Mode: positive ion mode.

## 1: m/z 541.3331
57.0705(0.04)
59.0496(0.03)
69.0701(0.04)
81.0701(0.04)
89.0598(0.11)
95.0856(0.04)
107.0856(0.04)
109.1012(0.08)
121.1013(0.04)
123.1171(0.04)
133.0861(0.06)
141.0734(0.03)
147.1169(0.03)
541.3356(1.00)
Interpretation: Small ions: 147.1169 C11H15+, 123.1171 C9H15+, 121.1013 C9H13+, 109.1012 C8H13+, 107.0856 C8H11+, 95.0856 C7H11+, 89.0598 C4H9O2+, 81.0701 C6H9+, 69.0701 C5H9+, 59.0496 C3H7O+, 57.0705 C4H9+. Commonly read as 89.0598 (polyethylene glycol unit), though other structures fit. Formula candidates: C24H49N2O11+ 0.27. Observed at 5.4 min.

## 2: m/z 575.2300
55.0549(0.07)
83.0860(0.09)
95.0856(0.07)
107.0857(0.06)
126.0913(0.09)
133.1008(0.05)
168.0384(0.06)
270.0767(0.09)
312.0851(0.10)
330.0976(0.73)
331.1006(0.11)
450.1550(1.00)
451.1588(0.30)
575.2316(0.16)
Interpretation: Small ions: 133.1008 C10H13+, 107.0857 C8H11+, 95.0856 C7H11+, 83.0860 C6H11+, 55.0549 C4H7+. Observed at 4.3 min.

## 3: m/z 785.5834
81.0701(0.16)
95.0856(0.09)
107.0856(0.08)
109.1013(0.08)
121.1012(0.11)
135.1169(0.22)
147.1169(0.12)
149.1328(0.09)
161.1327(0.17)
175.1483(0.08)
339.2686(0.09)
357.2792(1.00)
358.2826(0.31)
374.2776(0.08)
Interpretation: Small ions: 161.1327 C12H17+, 149.1328 C11H17+, 147.1169 C11H15+, 135.1169 C10H15+, 121.1012 C9H13+, 109.1013 C8H13+, 107.0856 C8H11+, 95.0856 C7H11+, 81.0701 C6H9+. Observed at 4.5 min.

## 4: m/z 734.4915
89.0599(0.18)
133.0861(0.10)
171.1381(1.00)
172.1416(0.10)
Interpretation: [M+NH4]+ of C34H68O15, probably CCCCCCCC(=O)OCCOCCOCCOCCOCCOCCOCCOCCOCCOCCOCCOCCOCCO. Likely class: Fatty Acyls. Confidence 0.73. Observed at 4.7 min.
Peak formulas, by exact mass: 89.0599: C4H9O2+ from *CCOCCO; 133.0861: C6H13O3+ from *CCOCCOCCO; 171.1381: C10H19O2+ from *CCOC(=O)CCCCCCC
Possible structures for C34H68O15 [M+NH4]+ (probability): CCCCCCCC(=O)OCCOCCOCCOCCOCCOCCOCCOCCOCCOCCOCCOCCOCCO 0.73; CCCCC(CC)C(=O)OCCOCCOCCOCCOCCOCCOCCOCCOCCOCCOCCOCCOCCO 0.04; none of these 0.23

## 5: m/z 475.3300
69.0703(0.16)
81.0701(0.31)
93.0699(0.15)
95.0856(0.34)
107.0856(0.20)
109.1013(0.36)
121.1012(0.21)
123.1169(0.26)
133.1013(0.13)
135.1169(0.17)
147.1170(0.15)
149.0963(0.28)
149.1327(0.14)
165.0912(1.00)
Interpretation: Small ions: 149.1327 C11H17+, 147.1170 C11H15+, 135.1169 C10H15+, 133.1013 C10H13+, 123.1169 C9H15+, 121.1012 C9H13+, 109.1013 C8H13+, 107.0856 C8H11+, 95.0856 C7H11+, 93.0699 C7H9+, 81.0701 C6H9+, 69.0703 C5H9+. Observed at 5.3 min.

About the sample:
Source: Rattus norvegicus
Mass spectrometer: Q Exactive
Material: feces
Project: ONR RatStudy
